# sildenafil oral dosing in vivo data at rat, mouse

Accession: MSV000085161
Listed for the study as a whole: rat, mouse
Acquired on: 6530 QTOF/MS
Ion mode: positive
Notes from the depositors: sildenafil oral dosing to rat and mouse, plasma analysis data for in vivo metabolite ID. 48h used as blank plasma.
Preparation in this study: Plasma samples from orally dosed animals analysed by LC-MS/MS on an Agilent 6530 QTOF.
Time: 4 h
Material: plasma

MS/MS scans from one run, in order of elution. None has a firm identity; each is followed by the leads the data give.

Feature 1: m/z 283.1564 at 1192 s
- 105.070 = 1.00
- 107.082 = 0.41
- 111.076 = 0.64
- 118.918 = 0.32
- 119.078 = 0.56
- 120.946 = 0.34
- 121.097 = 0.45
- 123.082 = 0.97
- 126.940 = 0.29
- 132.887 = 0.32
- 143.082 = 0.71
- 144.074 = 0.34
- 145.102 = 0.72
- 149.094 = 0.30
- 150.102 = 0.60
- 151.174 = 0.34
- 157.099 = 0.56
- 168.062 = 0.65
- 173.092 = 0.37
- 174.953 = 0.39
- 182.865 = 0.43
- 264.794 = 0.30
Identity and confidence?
Small ions: 145.102 C11H13+, 105.070 C8H9+.

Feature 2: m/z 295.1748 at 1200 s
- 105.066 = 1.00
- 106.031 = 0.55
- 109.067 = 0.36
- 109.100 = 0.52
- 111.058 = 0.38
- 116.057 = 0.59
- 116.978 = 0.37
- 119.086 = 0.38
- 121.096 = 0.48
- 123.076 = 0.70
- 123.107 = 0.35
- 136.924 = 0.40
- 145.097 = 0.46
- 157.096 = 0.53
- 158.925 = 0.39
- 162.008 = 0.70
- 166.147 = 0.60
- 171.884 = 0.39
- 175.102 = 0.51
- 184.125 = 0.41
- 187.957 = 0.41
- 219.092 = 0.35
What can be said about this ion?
Small ions: 145.097 C6H13N2O2+, 105.066 C3H9N2O2+.

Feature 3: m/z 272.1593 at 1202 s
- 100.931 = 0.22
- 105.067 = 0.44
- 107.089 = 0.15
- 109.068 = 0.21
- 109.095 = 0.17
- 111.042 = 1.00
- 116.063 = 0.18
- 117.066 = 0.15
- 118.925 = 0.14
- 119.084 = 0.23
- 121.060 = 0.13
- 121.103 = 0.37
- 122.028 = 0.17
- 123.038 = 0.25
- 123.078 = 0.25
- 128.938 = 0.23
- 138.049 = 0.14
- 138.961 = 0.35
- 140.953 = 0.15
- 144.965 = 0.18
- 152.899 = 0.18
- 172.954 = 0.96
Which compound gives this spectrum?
Small ions: 117.066 C4H9N2O2+.

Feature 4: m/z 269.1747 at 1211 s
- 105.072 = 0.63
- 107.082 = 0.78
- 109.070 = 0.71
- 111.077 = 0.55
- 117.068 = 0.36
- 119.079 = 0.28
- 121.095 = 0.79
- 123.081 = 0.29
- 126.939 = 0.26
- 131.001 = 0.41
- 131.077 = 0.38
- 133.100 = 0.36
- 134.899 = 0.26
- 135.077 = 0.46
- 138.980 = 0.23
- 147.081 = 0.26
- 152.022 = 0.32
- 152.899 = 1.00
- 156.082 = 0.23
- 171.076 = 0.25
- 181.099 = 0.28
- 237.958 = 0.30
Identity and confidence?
Small ions: 107.082 C3H11N2O2+.

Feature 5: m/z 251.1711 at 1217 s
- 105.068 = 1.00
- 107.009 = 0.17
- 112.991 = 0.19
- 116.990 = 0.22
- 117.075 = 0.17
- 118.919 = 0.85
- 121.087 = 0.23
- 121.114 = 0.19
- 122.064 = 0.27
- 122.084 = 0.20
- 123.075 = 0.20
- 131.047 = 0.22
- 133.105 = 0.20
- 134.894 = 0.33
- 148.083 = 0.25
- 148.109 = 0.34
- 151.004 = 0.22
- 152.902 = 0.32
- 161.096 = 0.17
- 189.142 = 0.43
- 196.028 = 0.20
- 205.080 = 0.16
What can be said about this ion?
Unassigned.

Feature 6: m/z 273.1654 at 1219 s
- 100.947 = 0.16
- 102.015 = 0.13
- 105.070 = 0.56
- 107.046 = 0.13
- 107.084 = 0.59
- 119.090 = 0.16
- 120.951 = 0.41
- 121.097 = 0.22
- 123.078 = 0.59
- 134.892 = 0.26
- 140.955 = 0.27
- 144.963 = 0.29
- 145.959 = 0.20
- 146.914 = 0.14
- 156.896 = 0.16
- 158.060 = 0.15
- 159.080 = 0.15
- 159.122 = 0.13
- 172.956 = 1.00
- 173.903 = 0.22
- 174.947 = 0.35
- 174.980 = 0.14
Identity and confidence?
Small ions: 121.097 C4H13N2O2+, 105.070 C8H9+.

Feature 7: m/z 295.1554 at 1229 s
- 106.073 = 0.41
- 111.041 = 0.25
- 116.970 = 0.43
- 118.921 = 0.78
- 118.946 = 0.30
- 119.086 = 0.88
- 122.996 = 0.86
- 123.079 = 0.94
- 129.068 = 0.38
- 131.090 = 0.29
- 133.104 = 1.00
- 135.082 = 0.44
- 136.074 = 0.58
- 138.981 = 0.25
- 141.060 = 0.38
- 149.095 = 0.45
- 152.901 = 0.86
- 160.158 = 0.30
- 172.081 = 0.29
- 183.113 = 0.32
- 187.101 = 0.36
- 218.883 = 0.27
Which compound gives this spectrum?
Not annotated.

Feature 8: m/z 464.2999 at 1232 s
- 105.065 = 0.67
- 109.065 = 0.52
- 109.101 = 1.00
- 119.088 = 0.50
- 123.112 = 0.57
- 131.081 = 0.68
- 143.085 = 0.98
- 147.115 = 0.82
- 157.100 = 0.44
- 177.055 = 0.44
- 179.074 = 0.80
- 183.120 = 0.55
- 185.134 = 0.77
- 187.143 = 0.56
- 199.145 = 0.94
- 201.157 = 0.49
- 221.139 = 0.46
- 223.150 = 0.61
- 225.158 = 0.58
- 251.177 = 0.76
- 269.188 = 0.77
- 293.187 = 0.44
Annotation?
Best ion formula, uncertain: C26H42NO6+. A better scan would help confirm this. Some main peaks are unassigned, so the spectrum may be mixed.

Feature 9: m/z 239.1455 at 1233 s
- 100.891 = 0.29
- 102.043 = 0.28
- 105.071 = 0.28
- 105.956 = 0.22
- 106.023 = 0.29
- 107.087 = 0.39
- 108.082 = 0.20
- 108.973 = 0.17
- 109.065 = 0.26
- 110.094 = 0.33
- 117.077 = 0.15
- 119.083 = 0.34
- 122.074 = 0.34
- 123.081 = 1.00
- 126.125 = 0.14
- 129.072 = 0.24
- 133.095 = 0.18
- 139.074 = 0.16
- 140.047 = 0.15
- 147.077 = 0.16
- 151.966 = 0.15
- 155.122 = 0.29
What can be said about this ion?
No annotation.

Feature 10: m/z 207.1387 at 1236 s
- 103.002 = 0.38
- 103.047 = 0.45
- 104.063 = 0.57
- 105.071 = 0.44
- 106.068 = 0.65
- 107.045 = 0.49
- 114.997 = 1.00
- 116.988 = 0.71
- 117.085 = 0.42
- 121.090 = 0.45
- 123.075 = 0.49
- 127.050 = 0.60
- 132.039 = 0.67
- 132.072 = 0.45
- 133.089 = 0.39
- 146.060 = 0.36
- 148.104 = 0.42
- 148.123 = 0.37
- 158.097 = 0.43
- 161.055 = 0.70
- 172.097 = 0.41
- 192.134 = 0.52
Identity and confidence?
Unassigned.

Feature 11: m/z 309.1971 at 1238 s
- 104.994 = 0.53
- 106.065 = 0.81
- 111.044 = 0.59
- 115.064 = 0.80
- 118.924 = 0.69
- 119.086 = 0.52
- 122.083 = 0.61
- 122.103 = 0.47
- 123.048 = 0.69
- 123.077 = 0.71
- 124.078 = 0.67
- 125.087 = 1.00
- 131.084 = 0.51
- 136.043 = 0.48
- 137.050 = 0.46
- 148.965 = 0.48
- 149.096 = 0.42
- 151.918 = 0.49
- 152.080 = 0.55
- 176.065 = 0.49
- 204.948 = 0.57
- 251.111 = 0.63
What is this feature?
Small ions: 149.096 C10H13O+, 119.086 C9H11+, 106.065 C7H8N+.

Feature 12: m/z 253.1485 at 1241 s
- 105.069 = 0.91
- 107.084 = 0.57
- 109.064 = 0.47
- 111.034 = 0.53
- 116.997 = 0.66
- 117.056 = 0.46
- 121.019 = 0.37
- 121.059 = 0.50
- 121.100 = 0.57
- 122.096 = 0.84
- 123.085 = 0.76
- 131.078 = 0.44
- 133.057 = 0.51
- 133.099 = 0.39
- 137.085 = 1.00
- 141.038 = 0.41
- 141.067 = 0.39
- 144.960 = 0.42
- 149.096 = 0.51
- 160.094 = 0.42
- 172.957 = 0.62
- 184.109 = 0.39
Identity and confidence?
Small ions: 122.096 C8H12N+.

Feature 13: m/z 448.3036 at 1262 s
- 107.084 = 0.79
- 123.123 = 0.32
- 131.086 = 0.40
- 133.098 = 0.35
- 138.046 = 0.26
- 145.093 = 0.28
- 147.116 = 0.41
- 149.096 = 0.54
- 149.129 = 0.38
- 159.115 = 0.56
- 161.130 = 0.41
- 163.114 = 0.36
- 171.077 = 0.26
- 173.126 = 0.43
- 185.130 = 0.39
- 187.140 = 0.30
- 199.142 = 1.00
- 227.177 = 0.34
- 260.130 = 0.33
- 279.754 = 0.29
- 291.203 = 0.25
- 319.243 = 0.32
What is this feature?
Small ions: 171.077 C7H11N2O3+, 149.096 C10H13O+.

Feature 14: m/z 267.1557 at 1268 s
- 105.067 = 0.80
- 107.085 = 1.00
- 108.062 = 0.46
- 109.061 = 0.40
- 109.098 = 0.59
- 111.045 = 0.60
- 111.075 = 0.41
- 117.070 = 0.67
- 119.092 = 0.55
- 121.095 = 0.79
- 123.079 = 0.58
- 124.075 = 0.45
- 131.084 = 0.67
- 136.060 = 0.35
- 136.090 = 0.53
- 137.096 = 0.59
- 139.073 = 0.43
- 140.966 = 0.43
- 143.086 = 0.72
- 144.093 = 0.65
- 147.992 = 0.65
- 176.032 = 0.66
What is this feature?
No confident match or formula.

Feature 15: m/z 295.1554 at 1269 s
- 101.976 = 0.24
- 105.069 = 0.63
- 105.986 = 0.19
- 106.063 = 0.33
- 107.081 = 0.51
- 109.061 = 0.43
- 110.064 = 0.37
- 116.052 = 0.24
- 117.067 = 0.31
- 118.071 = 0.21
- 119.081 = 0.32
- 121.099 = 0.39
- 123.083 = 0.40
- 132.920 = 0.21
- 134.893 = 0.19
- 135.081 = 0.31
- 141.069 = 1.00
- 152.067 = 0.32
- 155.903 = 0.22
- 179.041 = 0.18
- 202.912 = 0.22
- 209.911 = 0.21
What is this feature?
Small ions: 135.081 C9H11O+.

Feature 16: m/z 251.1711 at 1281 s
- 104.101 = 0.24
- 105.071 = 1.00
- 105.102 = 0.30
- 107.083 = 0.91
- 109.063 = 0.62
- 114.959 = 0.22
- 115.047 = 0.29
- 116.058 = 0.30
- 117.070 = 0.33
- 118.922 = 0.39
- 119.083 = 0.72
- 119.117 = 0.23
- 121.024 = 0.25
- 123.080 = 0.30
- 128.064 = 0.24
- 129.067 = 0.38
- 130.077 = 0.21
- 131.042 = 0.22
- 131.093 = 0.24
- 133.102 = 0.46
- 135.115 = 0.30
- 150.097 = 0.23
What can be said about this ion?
Small ions: 105.102 C4H13N2O+.

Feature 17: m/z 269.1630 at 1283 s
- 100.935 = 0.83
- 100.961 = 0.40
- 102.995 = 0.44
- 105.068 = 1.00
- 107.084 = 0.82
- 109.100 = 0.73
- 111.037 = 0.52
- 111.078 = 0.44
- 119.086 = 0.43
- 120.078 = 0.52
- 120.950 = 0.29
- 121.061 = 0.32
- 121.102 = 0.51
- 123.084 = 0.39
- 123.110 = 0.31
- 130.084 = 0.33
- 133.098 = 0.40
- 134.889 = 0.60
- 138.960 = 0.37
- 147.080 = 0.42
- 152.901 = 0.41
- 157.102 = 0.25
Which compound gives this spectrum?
Small ions: 119.086 C9H11+.

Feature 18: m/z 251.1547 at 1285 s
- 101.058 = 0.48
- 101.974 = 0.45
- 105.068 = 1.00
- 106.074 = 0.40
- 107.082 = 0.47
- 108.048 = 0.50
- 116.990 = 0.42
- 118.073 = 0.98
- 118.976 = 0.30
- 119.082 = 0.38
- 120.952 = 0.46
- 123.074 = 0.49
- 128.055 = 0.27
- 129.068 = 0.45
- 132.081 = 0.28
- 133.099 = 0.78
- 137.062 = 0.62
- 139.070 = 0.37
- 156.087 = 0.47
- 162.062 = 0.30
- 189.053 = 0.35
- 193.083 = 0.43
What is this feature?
Small ions: 132.081 C9H10N+, 107.082 C3H11N2O2+.

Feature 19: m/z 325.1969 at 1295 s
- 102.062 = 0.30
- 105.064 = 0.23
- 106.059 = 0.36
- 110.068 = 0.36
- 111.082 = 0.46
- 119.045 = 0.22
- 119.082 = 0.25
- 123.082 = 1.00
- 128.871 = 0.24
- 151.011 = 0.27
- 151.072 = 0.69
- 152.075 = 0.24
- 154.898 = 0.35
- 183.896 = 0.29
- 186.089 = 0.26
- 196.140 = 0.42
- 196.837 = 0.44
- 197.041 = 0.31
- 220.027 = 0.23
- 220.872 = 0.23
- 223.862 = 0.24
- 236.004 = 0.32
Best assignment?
Small ions: 119.082 C4H11N2O2+.

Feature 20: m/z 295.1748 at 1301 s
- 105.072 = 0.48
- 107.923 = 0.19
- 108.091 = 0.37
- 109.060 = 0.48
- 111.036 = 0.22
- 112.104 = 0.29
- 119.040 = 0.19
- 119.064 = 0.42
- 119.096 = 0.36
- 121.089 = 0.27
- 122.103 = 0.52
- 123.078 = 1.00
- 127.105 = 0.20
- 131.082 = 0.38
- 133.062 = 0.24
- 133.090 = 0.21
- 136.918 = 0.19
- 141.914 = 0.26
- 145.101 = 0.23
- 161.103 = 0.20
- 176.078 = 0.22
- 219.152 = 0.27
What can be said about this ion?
Small ions: 131.082 C5H11N2O2+.

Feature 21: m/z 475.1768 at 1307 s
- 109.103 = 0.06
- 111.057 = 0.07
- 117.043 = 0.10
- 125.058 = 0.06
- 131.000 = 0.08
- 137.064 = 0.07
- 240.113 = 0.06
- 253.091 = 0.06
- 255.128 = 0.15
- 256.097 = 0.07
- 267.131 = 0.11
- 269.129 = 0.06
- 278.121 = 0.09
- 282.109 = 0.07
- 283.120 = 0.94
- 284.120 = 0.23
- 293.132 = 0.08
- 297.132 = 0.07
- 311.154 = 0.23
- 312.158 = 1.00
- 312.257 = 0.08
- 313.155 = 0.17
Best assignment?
Likely formula C21H26N6O5S ([M+H]+, ion C21H27N6O5S+). Estimated probability 0.74.
Candidates for C21H26N6O5S [M+H]+, with the chance of each: CCCc1nc(C)c2c(=O)[nH]c(-c3cc(S(=O)(=O)N4CCNC(=O)C4)ccc3OCC)nn12, p=0.43; something else, p=0.57
Fragment ions: 313.155 C18H21N2O3+; 311.154 C14H23N4O2S+; 293.132 C15H21N2O2S+; 284.120 C13H20N2O3S+•; 282.109 C12H16N3O5+; 278.121 C15H20NO2S+; 269.129 C16H17N2O2+; 255.128 C11H19N4OS+

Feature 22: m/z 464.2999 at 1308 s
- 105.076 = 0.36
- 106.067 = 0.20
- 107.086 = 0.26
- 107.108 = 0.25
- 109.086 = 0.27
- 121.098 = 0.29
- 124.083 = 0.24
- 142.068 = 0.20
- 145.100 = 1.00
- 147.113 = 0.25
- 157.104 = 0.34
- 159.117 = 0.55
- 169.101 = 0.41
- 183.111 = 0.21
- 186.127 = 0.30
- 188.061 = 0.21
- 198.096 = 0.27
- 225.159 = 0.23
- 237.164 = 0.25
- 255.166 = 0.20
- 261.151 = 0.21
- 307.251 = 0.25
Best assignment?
Composition C26H42NO6+; not identified further. A better scan would help confirm this.
